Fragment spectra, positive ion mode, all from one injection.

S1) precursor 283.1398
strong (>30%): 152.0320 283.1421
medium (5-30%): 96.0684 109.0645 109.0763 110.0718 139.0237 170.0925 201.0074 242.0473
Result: By mass alone: 170.0925 C7H12N3O2+, 109.0763 C6H9N2+, 109.0645 C7H9O+. No formula scored well. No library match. RT 4.7 min.

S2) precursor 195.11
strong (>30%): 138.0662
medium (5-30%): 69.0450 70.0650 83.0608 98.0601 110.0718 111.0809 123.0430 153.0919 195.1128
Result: By mass alone: 138.0662 C6H8N3O+, 111.0809 C7H11O+, 98.0601 C5H8NO+, 83.0608 C4H7N2+, 70.0650 C4H8N+, 69.0450 C3H5N2+. Commonly read as 70.0650 (proline immonium), though other structures fit. No formula scored well. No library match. RT 4.7 min.

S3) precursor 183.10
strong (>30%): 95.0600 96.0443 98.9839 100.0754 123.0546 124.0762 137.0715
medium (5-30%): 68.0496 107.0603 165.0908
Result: By mass alone: 137.0715 C7H9N2O+, 124.0762 C7H10NO+, 107.0603 C6H7N2+. No formula scored well. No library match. RT 4.7 min.

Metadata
Source: Homo sapiens
MS platform: Q Exactive
Preparation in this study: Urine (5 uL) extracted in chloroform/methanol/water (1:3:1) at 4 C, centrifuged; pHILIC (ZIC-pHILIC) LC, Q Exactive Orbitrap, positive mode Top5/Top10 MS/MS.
Run details: clinical group: resistant hypertension patients; extract: chloroform/methanol/water (1:3:1); smoking: NonSmoker; material: urine; method: pHILIC, Q Exactive, positive mode MS/MS
Data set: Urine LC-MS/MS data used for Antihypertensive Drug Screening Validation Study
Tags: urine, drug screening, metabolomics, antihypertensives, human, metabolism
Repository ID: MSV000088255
